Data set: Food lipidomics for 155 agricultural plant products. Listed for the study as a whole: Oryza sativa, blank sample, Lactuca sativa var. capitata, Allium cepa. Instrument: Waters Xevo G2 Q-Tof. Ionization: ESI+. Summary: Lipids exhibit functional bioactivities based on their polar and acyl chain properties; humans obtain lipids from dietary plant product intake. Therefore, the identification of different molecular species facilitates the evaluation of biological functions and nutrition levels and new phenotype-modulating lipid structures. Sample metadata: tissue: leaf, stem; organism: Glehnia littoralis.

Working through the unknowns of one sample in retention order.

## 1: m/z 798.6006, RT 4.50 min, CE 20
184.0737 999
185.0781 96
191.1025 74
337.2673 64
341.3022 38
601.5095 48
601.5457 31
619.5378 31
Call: Best ion formula, uncertain: C45H85NO8P+. Class: Glycerophospholipids.
Peak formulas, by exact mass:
- 184.0737 C5H15NO4P+

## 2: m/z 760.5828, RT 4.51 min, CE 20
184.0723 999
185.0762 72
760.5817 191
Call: Ion C42H83NO8P+, likely [M+H]+ of C42H82NO8P; structure open. Class: Glycerophospholipids.
Peak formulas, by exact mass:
- 184.0723 C5H15NO4P+
- 760.5817 C42H83NO8P+ precursor

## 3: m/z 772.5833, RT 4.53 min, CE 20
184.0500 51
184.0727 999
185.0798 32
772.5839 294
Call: Ion C43H83NO8P+, likely [M+H]+ of C43H82NO8P; structure open. Class: Glycerophospholipids. A better scan would help confirm this.
Peak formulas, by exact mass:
- 184.0727 C5H15NO4P+
- 772.5839 C43H83NO8P+ precursor

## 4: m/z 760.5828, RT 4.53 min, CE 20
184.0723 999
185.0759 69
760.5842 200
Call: Ion C42H83NO8P+, likely [M+H]+ of C42H82NO8P; structure open. Class: Glycerophospholipids.
Peak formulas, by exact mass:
- 184.0723 C5H15NO4P+
- 760.5842 C42H83NO8P+ precursor

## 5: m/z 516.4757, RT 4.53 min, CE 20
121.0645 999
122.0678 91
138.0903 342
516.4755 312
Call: [M+H]+ of C34H61NO2; a weak lead is N-[2-(4-hydroxyphenyl)ethyl]hexacosanamide, CCCCCCCCCCCCCCCCCCCCCCCCCC(=O)NCCc1ccc(O)cc1 or something close to it. Class: Phenols.
Peak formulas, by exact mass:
- 121.0645 C8H9O+
- 138.0903 C8H12NO+
- 516.4755 C34H62NO2+ precursor
Possible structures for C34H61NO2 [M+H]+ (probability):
- 0.57 N-[2-(4-hydroxyphenyl)ethyl]hexacosanamide, CCCCCCCCCCCCCCCCCCCCCCCCCC(=O)NCCc1ccc(O)cc1
- 0.43 not listed

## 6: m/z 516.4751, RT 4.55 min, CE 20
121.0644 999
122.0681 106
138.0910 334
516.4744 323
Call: [M+H]+ of C34H61NO2; a weak lead is N-[2-(4-hydroxyphenyl)ethyl]hexacosanamide, CCCCCCCCCCCCCCCCCCCCCCCCCC(=O)NCCc1ccc(O)cc1 or something close to it. Class: Phenols.
Peak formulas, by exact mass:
- 121.0644 C8H9O+
- 138.0910 C8H12NO+
- 516.4744 C34H62NO2+ precursor
Possible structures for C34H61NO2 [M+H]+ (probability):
- 0.57 N-[2-(4-hydroxyphenyl)ethyl]hexacosanamide, CCCCCCCCCCCCCCCCCCCCCCCCCC(=O)NCCc1ccc(O)cc1
- 0.43 not listed

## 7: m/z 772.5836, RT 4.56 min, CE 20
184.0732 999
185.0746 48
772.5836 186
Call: Ion C43H83NO8P+, likely [M+H]+ of C43H82NO8P; structure open. Class: Glycerophospholipids. A better scan would help confirm this.
Peak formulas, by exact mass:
- 184.0732 C5H15NO4P+
- 772.5836 C43H83NO8P+ precursor

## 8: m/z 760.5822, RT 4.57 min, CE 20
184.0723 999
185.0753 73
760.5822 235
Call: Ion C42H83NO8P+, likely [M+H]+ of C42H82NO8P; structure open. Class: Glycerophospholipids.
Peak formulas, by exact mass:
- 184.0723 C5H15NO4P+
- 760.5822 C42H83NO8P+ precursor

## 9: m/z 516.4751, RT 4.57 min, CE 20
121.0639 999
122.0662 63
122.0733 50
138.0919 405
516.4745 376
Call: [M+H]+ of C34H61NO2; a weak lead is N-[2-(4-hydroxyphenyl)ethyl]hexacosanamide, CCCCCCCCCCCCCCCCCCCCCCCCCC(=O)NCCc1ccc(O)cc1 or something close to it. Class: Phenols.
Peak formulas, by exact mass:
- 121.0639 C8H9O+
- 138.0919 C8H12NO+
- 516.4745 C34H62NO2+ precursor
Possible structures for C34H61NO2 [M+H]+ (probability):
- 0.57 N-[2-(4-hydroxyphenyl)ethyl]hexacosanamide, CCCCCCCCCCCCCCCCCCCCCCCCCC(=O)NCCc1ccc(O)cc1
- 0.43 not listed

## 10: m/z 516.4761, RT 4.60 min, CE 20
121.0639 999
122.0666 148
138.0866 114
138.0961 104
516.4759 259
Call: Formula candidates: C34H62NO2+ 0.50. If right, neutral C34H61NO2, [M+H]+. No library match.

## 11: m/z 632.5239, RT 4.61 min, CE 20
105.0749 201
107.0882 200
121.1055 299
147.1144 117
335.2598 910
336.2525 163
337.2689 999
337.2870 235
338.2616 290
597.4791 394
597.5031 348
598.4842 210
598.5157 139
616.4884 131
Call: The ion is C39H70NO5+.

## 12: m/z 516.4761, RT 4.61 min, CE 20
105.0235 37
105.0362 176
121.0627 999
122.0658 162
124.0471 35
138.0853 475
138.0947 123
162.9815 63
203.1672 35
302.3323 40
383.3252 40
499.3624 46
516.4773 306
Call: The ion is C34H62NO2+. A better scan would help confirm this. Some main peaks are unassigned, so the spectrum may be mixed.

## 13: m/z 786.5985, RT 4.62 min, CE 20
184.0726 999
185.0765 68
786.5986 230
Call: The ion is C44H85NO8P+. Class: Glycerophospholipids. A better scan would help confirm this.
Peak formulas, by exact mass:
- 184.0726 C5H15NO4P+
- 786.5986 C44H85NO8P+ precursor

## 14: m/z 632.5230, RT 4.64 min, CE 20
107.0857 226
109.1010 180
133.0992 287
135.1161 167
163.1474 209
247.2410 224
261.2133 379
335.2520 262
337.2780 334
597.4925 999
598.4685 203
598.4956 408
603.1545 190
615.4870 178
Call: The ion is C39H70NO5+.

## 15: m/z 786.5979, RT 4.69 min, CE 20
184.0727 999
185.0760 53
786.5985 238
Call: Best ion formula, uncertain: C44H85NO8P+. Class: Glycerophospholipids.
Peak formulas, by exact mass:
- 184.0727 C5H15NO4P+
- 786.5985 C44H85NO8P+ precursor

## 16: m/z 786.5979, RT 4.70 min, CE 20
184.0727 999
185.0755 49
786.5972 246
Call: The ion is C44H85NO8P+. Class: Glycerophospholipids. A better scan would help confirm this.
Peak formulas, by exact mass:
- 184.0727 C5H15NO4P+
- 786.5972 C44H85NO8P+ precursor

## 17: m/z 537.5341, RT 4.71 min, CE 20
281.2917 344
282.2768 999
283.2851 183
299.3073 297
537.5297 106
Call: [M+H]+ of C34H68N2O2; a weak lead is N-[2-(hexadecanoylamino)ethyl]hexadecanamide, CCCCCCCCCCCCCCCC(=O)NCCNC(=O)CCCCCCCCCCCCCCC or something close to it. Class: Fatty Acyls.
Peak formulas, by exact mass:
- 282.2768 C18H36NO+
- 299.3073 C18H39N2O+
- 537.5297 C34H69N2O2+ precursor
Possible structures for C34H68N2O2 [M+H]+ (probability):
- 0.68 N-[2-(hexadecanoylamino)ethyl]hexadecanamide, CCCCCCCCCCCCCCCC(=O)NCCNC(=O)CCCCCCCCCCCCCCC
- 0.32 not listed

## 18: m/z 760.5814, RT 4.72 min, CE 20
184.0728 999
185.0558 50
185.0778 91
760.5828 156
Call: Probably PC 34:1, C42H82NO8P, as [M+H]+.
Peak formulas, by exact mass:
- 184.0728 C5H15NO4P+
- 185.0558 C5H14O5P+
- 760.5828 C42H83NO8P+ precursor

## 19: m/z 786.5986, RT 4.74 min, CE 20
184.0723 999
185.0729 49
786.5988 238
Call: The ion is C44H85NO8P+. Class: Glycerophospholipids. A better scan would help confirm this.
Peak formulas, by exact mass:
- 184.0723 C5H15NO4P+
- 786.5988 C44H85NO8P+ precursor

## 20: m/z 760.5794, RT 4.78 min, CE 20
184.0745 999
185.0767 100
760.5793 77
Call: Probably PC 34:2, C42H80NO8P, as [M+H]+. What was isolated is the M+2 isotope of that ion.

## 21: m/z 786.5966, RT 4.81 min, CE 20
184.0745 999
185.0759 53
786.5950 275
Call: Best ion formula, uncertain: C44H85NO8P+. Class: Glycerophospholipids.
Peak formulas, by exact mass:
- 184.0745 C12H10NO+
- 786.5950 C44H85NO8P+ precursor

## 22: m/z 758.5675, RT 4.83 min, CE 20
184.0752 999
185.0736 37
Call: Ion C42H81NO8P+, likely [M+H]+ of C42H80NO8P; structure open. Class: Glycerophospholipids.
Peak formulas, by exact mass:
- 184.0752 C12H10NO+

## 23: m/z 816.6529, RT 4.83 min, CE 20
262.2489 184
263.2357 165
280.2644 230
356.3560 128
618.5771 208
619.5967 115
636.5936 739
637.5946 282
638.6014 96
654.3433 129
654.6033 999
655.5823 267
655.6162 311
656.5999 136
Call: Tentatively the lipid HexCer 40:1;O4 (C46H89NO10, [M+H]+).
Peak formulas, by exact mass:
- 263.2357 C18H31O+
- 280.2644 C18H34NO+
- 618.5771 C40H76NO3+
- 636.5936 C40H78NO4+
- 654.6033 C40H80NO5+
- 655.5823 C40H79O6+
- 656.5999 C43H78NO3+

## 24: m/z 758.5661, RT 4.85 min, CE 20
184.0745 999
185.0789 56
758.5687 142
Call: Ion C42H81NO8P+, likely [M+H]+ of C42H80NO8P; structure open. Class: Glycerophospholipids.
Peak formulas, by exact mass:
- 184.0745 C12H10NO+
- 758.5687 C42H81NO8P+ precursor

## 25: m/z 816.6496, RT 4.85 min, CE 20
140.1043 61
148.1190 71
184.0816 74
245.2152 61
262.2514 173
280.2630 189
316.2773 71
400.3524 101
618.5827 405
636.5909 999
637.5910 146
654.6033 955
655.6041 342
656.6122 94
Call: Probably HexCer 40:1;O4, C46H89NO10, as [M+H]+.
Peak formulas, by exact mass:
- 184.0816 C5H14NO6+
- 262.2514 C18H32N+
- 280.2630 C18H34NO+
- 618.5827 C40H76NO3+
- 636.5909 C40H78NO4+
- 637.5910 C44H77O2+
- 654.6033 C40H80NO5+

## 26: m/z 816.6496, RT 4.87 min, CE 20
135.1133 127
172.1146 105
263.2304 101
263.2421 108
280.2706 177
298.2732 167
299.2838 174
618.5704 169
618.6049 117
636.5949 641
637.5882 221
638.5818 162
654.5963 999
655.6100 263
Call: Best ion formula, uncertain: C46H90NO10+.
Peak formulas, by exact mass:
- 298.2732 C18H36NO2+
- 618.5704 C36H76NO6+
- 618.6049 C45H78+•
- 636.5949 C40H78NO4+
- 637.5882 C44H77O2+
- 654.5963 C44H78O3+•

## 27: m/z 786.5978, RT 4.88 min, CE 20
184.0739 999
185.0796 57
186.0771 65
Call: Best ion formula, uncertain: C44H85NO8P+. Class: Glycerophospholipids.
Peak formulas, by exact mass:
- 184.0739 C5H15NO4P+

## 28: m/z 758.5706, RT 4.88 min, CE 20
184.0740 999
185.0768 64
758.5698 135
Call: Best ion formula, uncertain: C42H81NO8P+. Class: Glycerophospholipids.
Peak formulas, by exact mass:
- 184.0740 C5H15NO4P+
- 758.5698 C42H81NO8P+ precursor

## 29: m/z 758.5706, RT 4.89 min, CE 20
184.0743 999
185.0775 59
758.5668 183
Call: Best ion formula, uncertain: C42H81NO8P+.
